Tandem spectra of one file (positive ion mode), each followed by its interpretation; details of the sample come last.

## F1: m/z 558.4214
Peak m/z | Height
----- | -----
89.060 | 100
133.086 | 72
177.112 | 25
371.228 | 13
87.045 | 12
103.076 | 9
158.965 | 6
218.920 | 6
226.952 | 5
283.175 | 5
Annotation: Tentatively CCCCCCCCCOCCOCCOCCOCCOCCOCCOCCOCCOCCO (C27H56O10, [M+NH4]+). Likely class: Organooxygen compounds. Estimated probability 0.67. It comes off at 9.9 min.
Possible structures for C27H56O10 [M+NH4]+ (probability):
CCCCCCCCCOCCOCCOCCOCCOCCOCCOCCOCCOCCO: 0.67
not listed: 0.33
Peaks:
87.045 C4H7O2+
89.060 C4H9O2+
103.076 C5H11O2+
133.086 C6H13O3+
177.112 C8H17O4+
283.175 C12H27O7+
371.228 C16H35O9+ loss of C11H25NO

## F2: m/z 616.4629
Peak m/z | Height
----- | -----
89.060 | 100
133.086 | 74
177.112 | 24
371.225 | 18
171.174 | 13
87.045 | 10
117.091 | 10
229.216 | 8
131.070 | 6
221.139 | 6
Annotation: Tentatively CCCCCCCCCCOCCOCCOCCOCCOCCOCCOCCOCCOCCOCCO or a related isomer (C30H62O11, [M+NH4]+). Likely class: Organooxygen compounds. Estimated probability 0.56. It comes off at 10.1 min.
Possible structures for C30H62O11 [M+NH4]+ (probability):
CCCCCCCCCCOCCOCCOCCOCCOCCOCCOCCOCCOCCOCCO: 0.56
not listed: 0.44
Peaks:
87.045 C4H7O2+
89.060 C4H9O2+
117.091 C6H13O2+
131.070 C6H11O3+
133.086 C6H13O3+
171.174 C11H23O+
177.112 C8H17O4+
221.139 C10H21O5+
229.216 C14H29O2+

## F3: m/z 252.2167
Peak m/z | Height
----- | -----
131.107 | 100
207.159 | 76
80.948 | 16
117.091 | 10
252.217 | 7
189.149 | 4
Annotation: C12H30NO4+; most likely C12H26O4 as [M+NH4]+. No structure assigned. Likely class: Organooxygen compounds. Estimated probability 0.72. It comes off at 4.6 min.
Peaks:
117.091 C6H13O2+ loss of C6H17NO2
131.107 C7H15O2+ loss of C5H15NO2
207.159 C10H23O4+ loss of C2H7N
252.217 C12H30NO4+ precursor

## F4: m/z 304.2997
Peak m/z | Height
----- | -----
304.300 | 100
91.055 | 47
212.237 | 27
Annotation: [M]+ of C21H38N: Benzododecinium, CCCCCCCCCCCC[N+](C)(C)Cc1ccccc1, or an isomer much like it. Likely class: Benzene and substituted derivatives. Estimated probability 0.97. It comes off at 10.1 min.
Possible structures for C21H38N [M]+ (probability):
Benzododecinium, CCCCCCCCCCCC[N+](C)(C)Cc1ccccc1: 0.97
not listed: 0.03
Peaks:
91.055 C7H7+
212.237 C14H30N+ loss of C7H8
304.300 C21H38N+ precursor

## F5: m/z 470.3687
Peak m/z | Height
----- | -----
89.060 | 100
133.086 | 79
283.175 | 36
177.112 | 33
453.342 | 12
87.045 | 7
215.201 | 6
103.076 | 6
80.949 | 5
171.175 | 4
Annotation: Tentatively CCCCCCCCCOCCOCCOCCOCCOCCOCCOCCO (C23H48O8, [M+NH4]+). Likely class: Organooxygen compounds. Estimated probability 0.59. It comes off at 9.9 min.
Possible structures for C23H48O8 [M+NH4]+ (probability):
CCCCCCCCCOCCOCCOCCOCCOCCOCCOCCO: 0.59
not listed: 0.41
Peaks:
87.045 C4H7O2+
89.060 C4H9O2+
103.076 C5H11O2+
133.086 C6H13O3+
177.112 C8H17O4+
215.201 C13H27O2+
283.175 C12H27O7+ loss of C11H25NO
453.342 C23H49O8+ loss of NH3

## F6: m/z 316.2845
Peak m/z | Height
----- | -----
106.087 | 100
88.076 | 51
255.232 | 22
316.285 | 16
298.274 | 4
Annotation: Likely N,N-bis(2-hydroxyethyl)tetradecanamide, CCCCCCCCCCCCCC(=O)N(CCO)CCO or a close isomer (C18H37NO3, [M+H]+). Likely class: Fatty Acyls. Estimated probability 0.73. It comes off at 10.3 min.
Possible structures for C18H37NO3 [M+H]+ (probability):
N,N-bis(2-hydroxyethyl)tetradecanamide, CCCCCCCCCCCCCC(=O)N(CCO)CCO: 0.73
not listed: 0.27
Peaks:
88.076 C4H10NO+
106.087 C4H12NO2+
255.232 C16H31O2+ loss of C2H7NO
316.285 C18H38NO3+ precursor

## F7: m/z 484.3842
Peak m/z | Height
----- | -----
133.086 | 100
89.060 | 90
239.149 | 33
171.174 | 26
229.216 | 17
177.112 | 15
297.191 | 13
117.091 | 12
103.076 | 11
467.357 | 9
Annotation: Tentatively CCCCCCCCCCOCCOCCOCCOCCOCCOCCOCCO or a related isomer (C24H50O8, [M+NH4]+). Likely class: Organooxygen compounds. Estimated probability 0.52. It comes off at 10.2 min.
Possible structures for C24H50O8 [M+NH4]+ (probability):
CCCCCCCCCCOCCOCCOCCOCCOCCOCCOCCO: 0.16
CCCCCCCCOCC(C)OCC(C)OCCOCCOCCOCCOCCO (in silico): 0.06
not listed: 0.78
Peaks:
89.060 C4H9O2+
103.076 C5H11O2+
117.091 C6H13O2+
133.086 C6H13O3+
171.174 C11H23O+
177.112 C8H17O4+
229.216 C14H29O2+
239.149 C10H23O6+
297.191 C13H29O7+ loss of C11H25NO

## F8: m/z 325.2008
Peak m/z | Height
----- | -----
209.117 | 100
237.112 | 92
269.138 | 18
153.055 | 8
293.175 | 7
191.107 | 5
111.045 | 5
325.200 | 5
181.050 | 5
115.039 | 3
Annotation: C18H29O5+; most likely C18H28O5 as [M+H]+. No structure assigned. Estimated probability 0.84. It comes off at 10.0 min.
Peaks:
111.045 C6H7O2+
153.055 C8H9O3+ loss of C10H20O2
181.050 C9H9O4+ loss of C9H20O
191.107 C12H15O2+ loss of C6H14O3
209.117 C12H17O3+ loss of C6H12O2
237.112 C13H17O4+ loss of C5H12O
269.138 C14H21O5+ loss of C4H8
293.175 C17H25O4+ loss of CH4O
325.200 C18H29O5+ precursor

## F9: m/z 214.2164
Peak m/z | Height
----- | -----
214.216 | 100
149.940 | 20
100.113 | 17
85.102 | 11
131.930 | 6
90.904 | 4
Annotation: C13H28NO+; most likely C13H27NO as [M+H]+. No structure assigned. It comes off at 10.1 min.

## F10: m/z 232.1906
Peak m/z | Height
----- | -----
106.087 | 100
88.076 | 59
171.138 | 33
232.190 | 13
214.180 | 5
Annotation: Likely N,N-bis(2-hydroxyethyl)octanamide, CCCCCCCC(=O)N(CCO)CCO (C12H25NO3, [M+H]+). Likely class: Fatty Acyls. Estimated probability 0.78. It comes off at 6.4 min.
Possible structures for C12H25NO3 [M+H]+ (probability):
N,N-bis(2-hydroxyethyl)octanamide, CCCCCCCC(=O)N(CCO)CCO: 0.78
not listed: 0.22
Peaks:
88.076 C4H10NO+ loss of C8H16O2
106.087 C4H12NO2+ loss of C8H14O
171.138 C10H19O2+ loss of C2H7NO
214.180 C12H24NO2+ loss of H2O
232.190 C12H26NO3+ precursor

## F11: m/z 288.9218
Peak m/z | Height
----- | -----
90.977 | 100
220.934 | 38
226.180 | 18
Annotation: Likely inorganic or metal-containing ion. A better scan would help confirm this. Estimated probability 0.78. It comes off at 7.3 min.

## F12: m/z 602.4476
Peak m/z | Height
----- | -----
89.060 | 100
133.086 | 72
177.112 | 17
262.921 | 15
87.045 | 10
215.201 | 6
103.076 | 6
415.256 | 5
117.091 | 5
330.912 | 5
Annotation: Tentatively CCCCCCCCCOCCOCCOCCOCCOCCOCCOCCOCCOCCOCCO (C29H60O11, [M+NH4]+). Likely class: Organooxygen compounds. Estimated probability 0.55. It comes off at 9.9 min.
Possible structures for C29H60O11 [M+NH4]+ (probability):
CCCCCCCCCOCCOCCOCCOCCOCCOCCOCCOCCOCCOCCO: 0.55
not listed: 0.45
Peaks:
87.045 C4H7O2+
89.060 C4H9O2+
103.076 C5H11O2+
117.091 C6H13O2+
133.086 C6H13O3+
177.112 C8H17O4+
215.201 C13H27O2+
415.256 C18H39O10+ loss of C11H25NO

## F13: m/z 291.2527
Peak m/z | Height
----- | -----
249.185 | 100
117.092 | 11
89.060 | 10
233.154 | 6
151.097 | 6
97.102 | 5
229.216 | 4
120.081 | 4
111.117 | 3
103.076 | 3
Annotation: Composition C16H35O4+; not identified further. A better scan would help confirm this. Much of the strong signal is not assigned to this ion. It comes off at 10.3 min.

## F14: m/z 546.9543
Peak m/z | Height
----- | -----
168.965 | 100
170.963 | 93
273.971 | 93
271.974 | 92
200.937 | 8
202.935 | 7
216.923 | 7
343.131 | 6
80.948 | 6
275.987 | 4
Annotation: Likely inorganic or metal-containing ion. Estimated probability 0.80. It comes off at 9.9 min.

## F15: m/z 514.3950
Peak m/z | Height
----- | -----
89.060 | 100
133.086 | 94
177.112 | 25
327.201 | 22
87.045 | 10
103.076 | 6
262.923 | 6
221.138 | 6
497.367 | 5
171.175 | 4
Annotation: Tentatively CCCCCCCCCOCCOCCOCCOCCOCCOCCOCCOCCO (C25H52O9, [M+NH4]+). Likely class: Organooxygen compounds. Estimated probability 0.62. It comes off at 9.9 min.
Possible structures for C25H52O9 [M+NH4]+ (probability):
CCCCCCCCCOCCOCCOCCOCCOCCOCCOCCOCCO: 0.62
not listed: 0.38
Peaks:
87.045 C4H7O2+
89.060 C4H9O2+
103.076 C5H11O2+
133.086 C6H13O3+
171.175 C11H23O+
177.112 C8H17O4+
221.138 C10H21O5+

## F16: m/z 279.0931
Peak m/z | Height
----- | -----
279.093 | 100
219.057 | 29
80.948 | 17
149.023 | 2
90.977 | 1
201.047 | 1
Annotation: Composition C18H16OP+; not identified further. It comes off at 8.3 min.

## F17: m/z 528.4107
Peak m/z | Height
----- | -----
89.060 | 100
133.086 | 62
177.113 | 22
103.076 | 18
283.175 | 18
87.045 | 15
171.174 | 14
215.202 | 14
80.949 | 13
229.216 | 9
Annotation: C26H58NO9+; most likely C26H54O9 as [M+NH4]+. No structure assigned. Likely class: Organooxygen compounds. Estimated probability 0.75. It comes off at 10.1 min.
Possible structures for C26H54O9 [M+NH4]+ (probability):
CCCCCCCCCCOCCOCCOCCOCCOCCOCCOCCOCCO: 0.38
not listed: 0.62
Peaks:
87.045 C4H7O2+
89.060 C4H9O2+
103.076 C5H11O2+
133.086 C6H13O3+
171.174 C11H23O+
177.113 C8H17O4+
215.202 C13H27O2+
229.216 C14H29O2+
283.175 C12H27O7+

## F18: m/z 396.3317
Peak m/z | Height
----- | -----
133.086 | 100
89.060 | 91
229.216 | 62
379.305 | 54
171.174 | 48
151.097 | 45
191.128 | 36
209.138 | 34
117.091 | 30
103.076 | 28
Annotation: C20H46NO6+; most likely C20H42O6 as [M+NH4]+. No structure assigned. Likely class: Organooxygen compounds. Estimated probability 0.87. It comes off at 10.2 min.
Possible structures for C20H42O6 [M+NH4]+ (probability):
2-[2-[2-[2-(2-decoxyethoxy)ethoxy]ethoxy]ethoxy]ethanol, CCCCCCCCCCOCCOCCOCCOCCOCCO: 0.38
CCCCCCCCCCC(O)COCCOCCOCCOCCO: 0.04
not listed: 0.58
Peaks:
89.060 C4H9O2+
103.076 C5H11O2+
117.091 C6H13O2+
133.086 C6H13O3+
151.097 C6H15O4+
171.174 C11H23O+
191.128 C9H19O4+
209.138 C9H21O5+ loss of C11H25NO

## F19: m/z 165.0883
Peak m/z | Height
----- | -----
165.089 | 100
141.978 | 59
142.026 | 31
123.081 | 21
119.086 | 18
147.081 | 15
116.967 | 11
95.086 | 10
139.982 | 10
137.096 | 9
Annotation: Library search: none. No confident formula. Small ions: 123.081 C8H11O+, 95.086 C7H11+. It comes off at 4.4 min.

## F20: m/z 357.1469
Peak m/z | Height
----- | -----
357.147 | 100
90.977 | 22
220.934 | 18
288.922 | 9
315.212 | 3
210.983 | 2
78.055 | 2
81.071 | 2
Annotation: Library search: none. No confident formula. Small ions: 81.071 C6H9+, 78.055 C2H8NO2+. It comes off at 10.1 min.

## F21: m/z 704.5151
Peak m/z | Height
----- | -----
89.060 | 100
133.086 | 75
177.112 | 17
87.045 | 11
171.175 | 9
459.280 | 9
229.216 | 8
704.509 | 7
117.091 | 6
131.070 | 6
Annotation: Tentatively CCCCCCCCCCOCCOCCOCCOCCOCCOCCOCCOCCOCCOCCOCCOCCO or a related isomer (C34H70O13, [M+NH4]+). Likely class: Organooxygen compounds. Estimated probability 0.51. It comes off at 10.1 min.
Possible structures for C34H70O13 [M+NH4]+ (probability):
CCCCCCCCCCOCCOCCOCCOCCOCCOCCOCCOCCOCCOCCOCCOCCO: 0.51
not listed: 0.49
Peaks:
87.045 C4H7O2+
89.060 C4H9O2+
117.091 C6H13O2+
131.070 C6H11O3+
133.086 C6H13O3+
171.175 C11H23O+
177.112 C8H17O4+

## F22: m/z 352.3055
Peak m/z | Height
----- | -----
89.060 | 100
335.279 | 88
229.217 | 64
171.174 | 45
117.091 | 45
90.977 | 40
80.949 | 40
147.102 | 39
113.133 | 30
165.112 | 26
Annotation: C18H42NO5+; most likely C18H38O5 as [M+NH4]+. No structure assigned. Estimated probability 0.85. It comes off at 10.2 min.
Peaks:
113.133 C8H17+
117.091 C6H13O2+
147.102 C7H15O3+
165.112 C7H17O4+ loss of C11H25NO
171.174 C11H23O+ loss of C7H19NO4

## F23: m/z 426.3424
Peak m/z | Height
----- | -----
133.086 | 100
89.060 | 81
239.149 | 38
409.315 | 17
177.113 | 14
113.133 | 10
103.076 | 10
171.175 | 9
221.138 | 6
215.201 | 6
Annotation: Tentatively CCCCCCCCCOCCOCCOCCOCCOCCOCCO (C21H44O7, [M+NH4]+). Likely class: Organooxygen compounds. Estimated probability 0.62. It comes off at 9.9 min.
Possible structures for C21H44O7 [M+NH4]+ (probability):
CCCCCCCCCOCCOCCOCCOCCOCCOCCO: 0.62
not listed: 0.38
Peaks:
89.060 C4H9O2+
103.076 C5H11O2+
113.133 C8H17+
133.086 C6H13O3+
171.175 C11H23O+
177.113 C8H17O4+
215.201 C13H27O2+
221.138 C10H21O5+
239.149 C10H23O6+ loss of C11H25NO

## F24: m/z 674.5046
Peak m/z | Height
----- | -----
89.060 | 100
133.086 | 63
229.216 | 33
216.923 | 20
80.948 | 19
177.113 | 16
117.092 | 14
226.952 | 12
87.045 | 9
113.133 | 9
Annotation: Ion formula probably C33H72NO12+. Estimated probability 0.69. It comes off at 10.4 min.
Peaks:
87.045 C4H7O2+
89.060 C4H9O2+
113.133 C8H17+
117.092 C6H13O2+
133.086 C6H13O3+
177.113 C8H17O4+
229.216 C14H29O2+

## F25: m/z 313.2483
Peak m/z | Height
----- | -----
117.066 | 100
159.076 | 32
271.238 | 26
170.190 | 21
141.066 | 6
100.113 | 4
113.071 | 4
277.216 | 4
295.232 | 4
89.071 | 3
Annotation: Ion formula probably C17H33N2O3+. Estimated probability 0.87. It comes off at 10.2 min.
Peaks:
100.113 C6H14N+
113.071 C5H9N2O+
117.066 C4H9N2O2+ loss of C13H24O
141.066 C6H9N2O2+ loss of C11H24O
159.076 C6H11N2O3+ loss of C11H22
170.190 C11H24N+ loss of C6H9NO3
271.238 C15H31N2O2+ loss of C2H2O

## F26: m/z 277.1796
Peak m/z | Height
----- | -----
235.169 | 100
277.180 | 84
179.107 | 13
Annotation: C17H25O3+; most likely C17H24O3 as [M+H]+. No structure assigned. Estimated probability 0.74. It comes off at 10.4 min.
Possible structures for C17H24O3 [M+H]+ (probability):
(3,6-ditert-butyl-2-formylphenyl) acetate, CC(=O)Oc1c(C(C)(C)C)ccc(C(C)(C)C)c1C=O: 0.09
(2,6-ditert-butyl-4-formylphenyl) acetate, CC(=O)Oc1c(C(C)(C)C)cc(C=O)cc1C(C)(C)C: 0.04
CC(=O)OC=C1C=C(C(C)(C)C)C(=O)C(C(C)(C)C)=C1: 0.03
not listed: 0.84
Peaks:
179.107 C11H15O2+ loss of C6H10O
235.169 C15H23O2+ loss of C2H2O
277.180 C17H25O3+ precursor

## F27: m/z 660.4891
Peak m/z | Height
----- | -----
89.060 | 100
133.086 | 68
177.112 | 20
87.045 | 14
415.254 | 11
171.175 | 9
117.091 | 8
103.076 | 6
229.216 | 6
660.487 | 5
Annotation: Tentatively CCCCCCCCCCOCCOCCOCCOCCOCCOCCOCCOCCOCCOCCOCCO or a related isomer (C32H66O12, [M+NH4]+). Likely class: Organooxygen compounds. Estimated probability 0.56. It comes off at 10.1 min.
Possible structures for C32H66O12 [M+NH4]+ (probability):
CCCCCCCCCCOCCOCCOCCOCCOCCOCCOCCOCCOCCOCCOCCO: 0.56
not listed: 0.44
Peaks:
87.045 C4H7O2+
89.060 C4H9O2+
103.076 C5H11O2+
117.091 C6H13O2+
133.086 C6H13O3+
171.175 C11H23O+
177.112 C8H17O4+
229.216 C14H29O2+
415.254 C18H39O10+
660.487 C32H70NO12+ precursor

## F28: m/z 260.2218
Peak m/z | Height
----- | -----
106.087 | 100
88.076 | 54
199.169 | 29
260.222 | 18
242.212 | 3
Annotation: Likely N,N-bis(2-hydroxyethyl)decanamide, CCCCCCCCCC(=O)N(CCO)CCO (C14H29NO3, [M+H]+). Likely class: Fatty Acyls. Estimated probability 0.77. It comes off at 8.2 min.
Possible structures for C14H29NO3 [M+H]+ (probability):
N,N-bis(2-hydroxyethyl)decanamide, CCCCCCCCCC(=O)N(CCO)CCO: 0.77
not listed: 0.23
Peaks:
88.076 C4H10NO+ loss of C10H20O2
106.087 C4H12NO2+ loss of C10H18O
199.169 C12H23O2+ loss of C2H7NO
260.222 C14H30NO3+ precursor

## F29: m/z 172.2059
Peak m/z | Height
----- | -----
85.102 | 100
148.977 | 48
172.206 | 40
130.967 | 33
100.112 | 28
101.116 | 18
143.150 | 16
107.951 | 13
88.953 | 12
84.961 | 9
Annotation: Ion formula probably C11H26N+. It comes off at 7.2 min.

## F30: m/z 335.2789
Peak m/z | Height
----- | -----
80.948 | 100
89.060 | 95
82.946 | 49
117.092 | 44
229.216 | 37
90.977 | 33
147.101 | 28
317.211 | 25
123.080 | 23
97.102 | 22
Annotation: Composition C18H39O5+; not identified further. A better scan would help confirm this. It comes off at 10.2 min.

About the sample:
Source given for the study: environmental samples
Instrument: Q Exactive
Preparation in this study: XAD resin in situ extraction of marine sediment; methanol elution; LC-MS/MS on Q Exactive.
Run details: material: marine sediment; extract: XAD resin in situ extraction
Project: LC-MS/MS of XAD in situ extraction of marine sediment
Keywords: XAD resine, Marine sediment, LC-MS/MS
Accession: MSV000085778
